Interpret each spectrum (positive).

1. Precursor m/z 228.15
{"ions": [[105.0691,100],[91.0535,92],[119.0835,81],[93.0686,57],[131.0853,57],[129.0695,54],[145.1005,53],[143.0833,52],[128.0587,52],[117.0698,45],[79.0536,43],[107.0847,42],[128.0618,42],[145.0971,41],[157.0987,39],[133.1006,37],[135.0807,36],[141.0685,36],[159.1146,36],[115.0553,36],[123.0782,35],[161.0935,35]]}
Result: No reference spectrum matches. Formula: undetermined. Small ions: 117.0698 C9H9+. tR 15.8 min.

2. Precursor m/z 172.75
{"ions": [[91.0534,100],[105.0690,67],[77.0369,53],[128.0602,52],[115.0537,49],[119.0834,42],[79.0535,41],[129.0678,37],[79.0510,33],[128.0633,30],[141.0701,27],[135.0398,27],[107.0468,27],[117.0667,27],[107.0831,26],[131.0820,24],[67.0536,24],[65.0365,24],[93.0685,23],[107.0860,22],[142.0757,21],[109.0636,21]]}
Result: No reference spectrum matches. Formula: undetermined. tR 15.8 min.

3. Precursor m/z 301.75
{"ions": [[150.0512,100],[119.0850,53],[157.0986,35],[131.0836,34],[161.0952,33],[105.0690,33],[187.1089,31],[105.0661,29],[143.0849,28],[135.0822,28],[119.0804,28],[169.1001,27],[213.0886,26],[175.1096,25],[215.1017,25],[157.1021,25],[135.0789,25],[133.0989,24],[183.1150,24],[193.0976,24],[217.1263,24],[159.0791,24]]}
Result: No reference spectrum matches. Formula: undetermined. tR 15.8 min.

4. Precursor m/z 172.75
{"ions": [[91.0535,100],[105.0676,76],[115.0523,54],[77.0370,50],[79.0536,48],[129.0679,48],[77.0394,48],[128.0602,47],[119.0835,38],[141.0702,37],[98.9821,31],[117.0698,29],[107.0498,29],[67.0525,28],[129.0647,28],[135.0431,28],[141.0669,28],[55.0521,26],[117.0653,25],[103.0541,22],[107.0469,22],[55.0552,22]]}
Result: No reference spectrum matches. Formula: undetermined. tR 15.8 min.

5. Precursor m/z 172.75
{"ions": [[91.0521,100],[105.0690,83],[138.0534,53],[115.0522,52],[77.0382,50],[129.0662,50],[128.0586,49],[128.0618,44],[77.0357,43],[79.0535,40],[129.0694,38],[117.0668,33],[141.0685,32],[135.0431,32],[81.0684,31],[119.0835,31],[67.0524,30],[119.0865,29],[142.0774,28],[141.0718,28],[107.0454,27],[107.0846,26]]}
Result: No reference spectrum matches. Formula: undetermined. tR 15.9 min.

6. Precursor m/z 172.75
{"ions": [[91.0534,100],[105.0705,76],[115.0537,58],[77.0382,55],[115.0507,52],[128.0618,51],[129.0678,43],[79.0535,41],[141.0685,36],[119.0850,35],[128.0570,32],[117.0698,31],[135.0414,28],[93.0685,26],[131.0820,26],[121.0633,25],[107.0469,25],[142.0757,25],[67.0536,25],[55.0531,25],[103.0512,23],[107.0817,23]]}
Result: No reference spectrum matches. Formula: undetermined. tR 15.9 min.

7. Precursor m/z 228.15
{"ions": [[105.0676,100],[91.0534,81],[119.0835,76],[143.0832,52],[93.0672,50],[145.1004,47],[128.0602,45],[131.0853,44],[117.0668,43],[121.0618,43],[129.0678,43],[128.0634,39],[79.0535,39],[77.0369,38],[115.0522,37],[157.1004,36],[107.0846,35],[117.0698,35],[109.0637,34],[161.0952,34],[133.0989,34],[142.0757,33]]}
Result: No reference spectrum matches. Formula: undetermined. Small ions: 117.0698 C9H9+. tR 15.9 min.

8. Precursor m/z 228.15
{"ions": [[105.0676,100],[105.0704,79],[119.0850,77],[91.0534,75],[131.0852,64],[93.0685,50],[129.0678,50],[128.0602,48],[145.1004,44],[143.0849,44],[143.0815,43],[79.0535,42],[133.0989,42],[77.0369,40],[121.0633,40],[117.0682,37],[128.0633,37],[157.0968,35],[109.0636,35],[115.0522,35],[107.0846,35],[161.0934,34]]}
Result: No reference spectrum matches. Formula: undetermined. Small ions: 105.0704 C8H9+. tR 15.8 min.

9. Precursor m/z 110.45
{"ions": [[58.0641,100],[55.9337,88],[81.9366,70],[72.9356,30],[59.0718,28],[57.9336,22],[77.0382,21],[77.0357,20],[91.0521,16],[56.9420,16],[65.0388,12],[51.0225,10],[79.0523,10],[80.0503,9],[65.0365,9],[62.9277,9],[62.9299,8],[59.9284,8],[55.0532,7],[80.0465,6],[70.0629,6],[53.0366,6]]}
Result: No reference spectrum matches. Formula: undetermined. tR 15.8 min.

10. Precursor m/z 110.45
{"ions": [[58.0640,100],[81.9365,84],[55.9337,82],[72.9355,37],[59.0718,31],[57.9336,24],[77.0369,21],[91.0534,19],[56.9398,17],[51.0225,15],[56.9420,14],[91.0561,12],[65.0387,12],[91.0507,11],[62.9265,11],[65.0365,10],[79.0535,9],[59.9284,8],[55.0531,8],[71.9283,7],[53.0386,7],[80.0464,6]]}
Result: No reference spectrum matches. Formula: undetermined. tR 15.8 min.

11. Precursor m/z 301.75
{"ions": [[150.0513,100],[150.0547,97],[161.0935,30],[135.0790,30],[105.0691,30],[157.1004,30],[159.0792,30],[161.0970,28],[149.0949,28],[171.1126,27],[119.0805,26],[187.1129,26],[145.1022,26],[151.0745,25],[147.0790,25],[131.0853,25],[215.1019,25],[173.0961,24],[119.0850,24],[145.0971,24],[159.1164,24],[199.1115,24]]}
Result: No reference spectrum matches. Formula: undetermined. tR 15.8 min.

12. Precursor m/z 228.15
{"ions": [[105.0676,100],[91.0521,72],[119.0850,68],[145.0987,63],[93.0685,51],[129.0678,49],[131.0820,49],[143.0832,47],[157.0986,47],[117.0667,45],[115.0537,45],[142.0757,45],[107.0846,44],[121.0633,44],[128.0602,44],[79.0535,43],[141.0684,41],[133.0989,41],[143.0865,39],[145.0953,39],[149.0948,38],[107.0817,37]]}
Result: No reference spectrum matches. Formula: undetermined. Small ions: 107.0817 C3H11N2O2+. tR 15.8 min.

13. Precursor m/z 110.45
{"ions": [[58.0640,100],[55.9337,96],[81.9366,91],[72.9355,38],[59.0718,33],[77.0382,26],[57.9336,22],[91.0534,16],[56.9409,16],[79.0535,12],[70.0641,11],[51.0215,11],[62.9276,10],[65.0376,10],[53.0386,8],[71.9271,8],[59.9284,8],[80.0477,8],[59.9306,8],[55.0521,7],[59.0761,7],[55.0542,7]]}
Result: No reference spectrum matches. Formula: undetermined. tR 15.9 min.

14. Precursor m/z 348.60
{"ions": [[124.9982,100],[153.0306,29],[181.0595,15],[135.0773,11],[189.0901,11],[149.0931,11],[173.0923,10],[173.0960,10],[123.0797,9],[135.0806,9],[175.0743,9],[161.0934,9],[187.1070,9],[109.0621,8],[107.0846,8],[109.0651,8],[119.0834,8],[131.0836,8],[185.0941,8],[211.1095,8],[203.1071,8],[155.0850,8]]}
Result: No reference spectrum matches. Formula: undetermined. Small ions: 135.0806 C9H11O+, 109.0651 C7H9O+. tR 15.8 min.

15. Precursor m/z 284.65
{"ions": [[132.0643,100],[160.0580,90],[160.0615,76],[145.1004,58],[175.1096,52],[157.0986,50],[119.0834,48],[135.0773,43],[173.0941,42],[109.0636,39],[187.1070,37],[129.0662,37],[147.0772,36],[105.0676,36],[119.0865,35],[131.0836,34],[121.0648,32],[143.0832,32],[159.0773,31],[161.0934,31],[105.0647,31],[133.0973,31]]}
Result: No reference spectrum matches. Formula: undetermined. tR 15.8 min.

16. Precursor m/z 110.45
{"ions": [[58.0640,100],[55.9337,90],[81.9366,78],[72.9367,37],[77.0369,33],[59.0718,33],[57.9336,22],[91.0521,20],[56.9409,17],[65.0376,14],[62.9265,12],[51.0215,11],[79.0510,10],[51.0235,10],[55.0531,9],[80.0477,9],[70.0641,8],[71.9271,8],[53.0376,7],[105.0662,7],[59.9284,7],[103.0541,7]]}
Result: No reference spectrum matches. Formula: undetermined. tR 15.9 min.

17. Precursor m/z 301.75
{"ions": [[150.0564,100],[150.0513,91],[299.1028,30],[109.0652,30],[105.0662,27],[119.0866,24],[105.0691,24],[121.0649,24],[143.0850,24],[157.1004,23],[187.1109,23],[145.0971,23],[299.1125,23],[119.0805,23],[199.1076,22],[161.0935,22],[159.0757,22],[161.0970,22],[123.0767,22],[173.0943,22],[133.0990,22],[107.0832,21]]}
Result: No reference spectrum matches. Formula: undetermined. tR 15.8 min.

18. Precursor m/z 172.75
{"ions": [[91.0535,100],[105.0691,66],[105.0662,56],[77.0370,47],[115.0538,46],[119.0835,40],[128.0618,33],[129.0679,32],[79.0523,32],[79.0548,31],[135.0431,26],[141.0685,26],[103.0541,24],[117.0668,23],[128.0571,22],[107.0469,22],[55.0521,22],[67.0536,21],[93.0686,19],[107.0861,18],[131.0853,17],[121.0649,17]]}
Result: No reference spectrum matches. Formula: undetermined. tR 15.8 min.

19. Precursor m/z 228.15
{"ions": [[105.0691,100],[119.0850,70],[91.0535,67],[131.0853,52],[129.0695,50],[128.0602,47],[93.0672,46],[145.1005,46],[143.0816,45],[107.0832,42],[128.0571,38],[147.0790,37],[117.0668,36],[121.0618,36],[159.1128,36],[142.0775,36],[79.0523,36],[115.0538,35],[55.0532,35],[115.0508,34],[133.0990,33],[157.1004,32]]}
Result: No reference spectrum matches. Formula: undetermined. tR 15.8 min.

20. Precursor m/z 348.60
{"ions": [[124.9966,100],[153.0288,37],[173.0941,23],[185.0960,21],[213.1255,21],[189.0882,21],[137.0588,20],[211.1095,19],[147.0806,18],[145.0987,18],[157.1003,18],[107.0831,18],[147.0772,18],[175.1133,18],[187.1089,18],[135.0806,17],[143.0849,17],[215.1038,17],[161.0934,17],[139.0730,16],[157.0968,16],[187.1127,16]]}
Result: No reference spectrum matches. Formula: undetermined. Small ions: 135.0806 C9H11O+. tR 15.8 min.

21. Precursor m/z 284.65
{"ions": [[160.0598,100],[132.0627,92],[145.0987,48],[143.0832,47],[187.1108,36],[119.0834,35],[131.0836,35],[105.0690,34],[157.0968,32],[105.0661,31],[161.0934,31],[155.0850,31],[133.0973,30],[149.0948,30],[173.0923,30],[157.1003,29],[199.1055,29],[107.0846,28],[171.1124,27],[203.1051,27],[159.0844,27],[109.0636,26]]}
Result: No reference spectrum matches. Formula: undetermined. tR 15.8 min.

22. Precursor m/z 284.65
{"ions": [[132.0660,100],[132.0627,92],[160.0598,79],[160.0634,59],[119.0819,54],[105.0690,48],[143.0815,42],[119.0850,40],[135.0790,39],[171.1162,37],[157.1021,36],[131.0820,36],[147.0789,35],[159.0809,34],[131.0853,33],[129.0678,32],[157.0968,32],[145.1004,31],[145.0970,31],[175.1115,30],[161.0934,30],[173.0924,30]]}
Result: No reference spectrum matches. Formula: undetermined. tR 15.9 min.

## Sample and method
Organism listed for the study: Water
Method: in-house method, reversed-phase LC-HRMS
Material: drinking water passive sampler extract
Tags: Network
MassIVE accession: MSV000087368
